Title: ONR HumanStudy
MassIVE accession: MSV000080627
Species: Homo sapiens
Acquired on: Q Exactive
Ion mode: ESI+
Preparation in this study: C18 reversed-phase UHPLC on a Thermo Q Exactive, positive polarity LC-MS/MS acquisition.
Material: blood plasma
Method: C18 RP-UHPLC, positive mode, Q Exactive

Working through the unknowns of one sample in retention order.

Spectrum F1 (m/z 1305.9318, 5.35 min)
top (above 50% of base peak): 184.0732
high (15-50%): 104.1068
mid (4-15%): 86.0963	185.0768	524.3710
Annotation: Low-mass fragments fit 104.1068 C5H14NO+, 86.0963 C5H12N+. Often a marker: 104.1068 (choline); isomers are possible. No formula scored well. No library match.

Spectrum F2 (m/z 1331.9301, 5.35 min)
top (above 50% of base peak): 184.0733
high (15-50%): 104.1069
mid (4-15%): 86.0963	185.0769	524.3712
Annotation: Low-mass fragments fit 104.1069 C5H14NO+, 86.0963 C5H12N+. Often a marker: 104.1069 (choline); isomers are possible. No formula scored well. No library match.

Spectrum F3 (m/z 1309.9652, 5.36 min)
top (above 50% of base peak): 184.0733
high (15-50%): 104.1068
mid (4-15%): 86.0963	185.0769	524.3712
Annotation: Low-mass fragments fit 104.1068 C5H14NO+, 86.0963 C5H12N+. Often a marker: 104.1068 (choline); isomers are possible. No formula scored well. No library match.

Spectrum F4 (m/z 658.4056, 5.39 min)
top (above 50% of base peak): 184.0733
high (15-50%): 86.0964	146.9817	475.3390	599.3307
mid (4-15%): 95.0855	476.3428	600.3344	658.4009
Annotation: Losses from the precursor: C3H9N to 599.3307. Low-mass fragments fit 95.0855 C7H11+, 86.0964 C5H12N+. No formula scored well. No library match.

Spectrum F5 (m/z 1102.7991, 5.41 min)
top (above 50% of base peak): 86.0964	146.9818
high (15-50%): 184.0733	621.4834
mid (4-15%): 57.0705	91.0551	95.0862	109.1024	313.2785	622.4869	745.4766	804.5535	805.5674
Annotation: C60H112NO16+; most likely C30H54O8 as [2M+NH4]+. No structure assigned. Another ion of the same compound would help confirm this.
Peak formulas, by exact mass: m/z 57.0705 C4H9+ | m/z 86.0964 C5H12N+ | m/z 91.0551 C7H7+ | m/z 95.0862 C7H11+ | m/z 184.0733 C9H12O4+• | m/z 745.4766 C39H69O13+ | m/z 805.5674 C43H81O13+

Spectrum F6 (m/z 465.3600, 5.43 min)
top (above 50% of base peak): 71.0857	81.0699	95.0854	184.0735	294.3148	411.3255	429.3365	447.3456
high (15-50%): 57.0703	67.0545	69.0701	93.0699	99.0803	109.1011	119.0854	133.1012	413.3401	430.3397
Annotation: Low-mass fragments fit 133.1012 C10H13+, 119.0854 C9H11+, 109.1011 C8H13+, 95.0854 C7H11+, 93.0699 C7H9+, 81.0699 C6H9+, 71.0857 C5H11+, 69.0701 C5H9+, 67.0545 C5H7+, 57.0703 C4H9+. No formula scored well. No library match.

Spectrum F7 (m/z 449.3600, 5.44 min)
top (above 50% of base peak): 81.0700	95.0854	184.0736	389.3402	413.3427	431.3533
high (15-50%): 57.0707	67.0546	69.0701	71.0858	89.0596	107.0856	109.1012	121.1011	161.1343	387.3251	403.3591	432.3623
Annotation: Losses from the precursor: C2H4O2 to 389.3402. Low-mass fragments fit 121.1011 C9H13+, 109.1012 C8H13+, 107.0856 C8H11+, 95.0854 C7H11+, 89.0596 C4H9O2+, 81.0700 C6H9+, 71.0858 C5H11+, 69.0701 C5H9+, 67.0546 C5H7+, 57.0707 C4H9+. Often a marker: 89.0596 (polyethylene glycol unit); isomers are possible. No formula scored well. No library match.

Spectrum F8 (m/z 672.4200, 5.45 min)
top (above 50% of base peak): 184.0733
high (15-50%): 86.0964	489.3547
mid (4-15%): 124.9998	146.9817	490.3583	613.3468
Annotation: Ion formula probably C33H64NNaO9P+.
Peak formulas, by exact mass: m/z 86.0964 C5H12N+ | m/z 146.9817 C2H5NaO4P+ | m/z 613.3468 C30H55NaO9P+ (loss of C3H9N)

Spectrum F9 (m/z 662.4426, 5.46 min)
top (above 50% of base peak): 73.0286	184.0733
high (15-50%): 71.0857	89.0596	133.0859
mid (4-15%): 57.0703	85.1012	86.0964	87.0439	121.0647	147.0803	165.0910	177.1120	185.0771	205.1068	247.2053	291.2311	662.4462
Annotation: Low-mass fragments fit 89.0596 C4H9O2+, 87.0439 C4H7O2+, 86.0964 C5H12N+, 85.1012 C6H13+, 73.0286 C3H5O2+, 71.0857 C5H11+, 57.0703 C4H9+. Often a marker: 89.0596 (polyethylene glycol unit); isomers are possible. No formula scored well. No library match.

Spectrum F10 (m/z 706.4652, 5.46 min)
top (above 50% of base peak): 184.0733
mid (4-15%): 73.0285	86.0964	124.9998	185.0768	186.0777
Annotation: Ion formula C36H69NO10P+; adduct and structure open. Class: Glycerophospholipids.
Peak formulas, by exact mass: m/z 73.0285 C3H5O2+ | m/z 86.0964 C5H12N+ | m/z 124.9998 C2H6O4P+ | m/z 184.0733 C5H15NO4P+

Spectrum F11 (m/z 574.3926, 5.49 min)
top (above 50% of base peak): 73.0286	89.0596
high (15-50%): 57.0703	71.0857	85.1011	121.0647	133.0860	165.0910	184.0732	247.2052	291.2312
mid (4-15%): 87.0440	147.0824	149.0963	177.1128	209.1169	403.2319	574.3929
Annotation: Tentatively CCCCCCCCCc1ccc(OCCOCCOCCOCCOCCOCCOCCC(=O)O)cc1 or a related isomer (C30H52O9, [M+NH4]+).
Structure candidates for C30H52O9 [M+NH4]+, most likely first: CCCCCCCCCc1ccc(OCCOCCOCCOCCOCCOCCOCCC(=O)O)cc1 21% | CCCCCCCCCc1ccc(OCCOCCOCCOCCOCCOCCOCCOC=O)cc1 (in silico) 5% | something else 74%
Peak formulas, by exact mass: m/z 57.0703 C4H9+ | m/z 71.0857 C5H11+ | m/z 73.0286 C3H5O2+ | m/z 85.1011 C6H13+ | m/z 87.0440 C4H7O2+ | m/z 89.0596 C4H9O2+ | m/z 121.0647 C8H9O+ | m/z 133.0860 C6H13O3+ | m/z 149.0963 C10H13O+ | m/z 165.0910 C10H13O2+ | m/z 177.1128 C8H17O4+ | m/z 184.0732 C9H12O4+• | m/z 209.1169 C12H17O3+ | m/z 247.2052 C17H27O+ | m/z 291.2312 C19H31O2+ | m/z 403.2319 C20H35O8+ | m/z 574.3929 C30H56NO9+ precursor

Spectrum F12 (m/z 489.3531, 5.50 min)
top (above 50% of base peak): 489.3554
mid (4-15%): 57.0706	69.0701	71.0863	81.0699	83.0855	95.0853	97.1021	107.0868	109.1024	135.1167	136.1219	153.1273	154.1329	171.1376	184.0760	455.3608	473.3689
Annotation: Low-mass fragments fit 135.1167 C10H15+, 97.1021 C7H13+, 95.0853 C7H11+, 83.0855 C6H11+, 81.0699 C6H9+, 71.0863 C5H11+, 69.0701 C5H9+, 57.0706 C4H9+. No formula scored well. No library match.

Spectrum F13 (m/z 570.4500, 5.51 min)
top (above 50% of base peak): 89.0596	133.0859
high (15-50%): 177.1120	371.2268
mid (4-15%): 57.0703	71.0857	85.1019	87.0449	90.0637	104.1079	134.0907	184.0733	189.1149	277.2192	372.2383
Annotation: Low-mass fragments fit 104.1079 C5H14NO+, 89.0596 C4H9O2+, 87.0449 C4H7O2+, 85.1019 C6H13+, 71.0857 C5H11+, 57.0703 C4H9+. Often a marker: 89.0596 (polyethylene glycol unit); isomers are possible. No formula scored well. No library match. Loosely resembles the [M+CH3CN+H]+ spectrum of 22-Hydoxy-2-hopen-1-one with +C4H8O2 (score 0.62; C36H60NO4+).

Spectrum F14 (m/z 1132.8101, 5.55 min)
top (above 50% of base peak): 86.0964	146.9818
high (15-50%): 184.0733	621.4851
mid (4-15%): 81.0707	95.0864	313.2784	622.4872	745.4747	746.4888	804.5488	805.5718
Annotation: Low-mass fragments fit 95.0864 C7H11+, 86.0964 C5H12N+, 81.0707 C6H9+. No formula scored well. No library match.

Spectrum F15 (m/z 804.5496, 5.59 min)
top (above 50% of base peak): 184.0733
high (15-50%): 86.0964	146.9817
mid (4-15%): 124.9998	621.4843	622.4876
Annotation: Ion formula probably C44H80NNaO8P+.
Peak formulas, by exact mass: m/z 86.0964 C5H12N+ | m/z 146.9817 C2H5NaO4P+
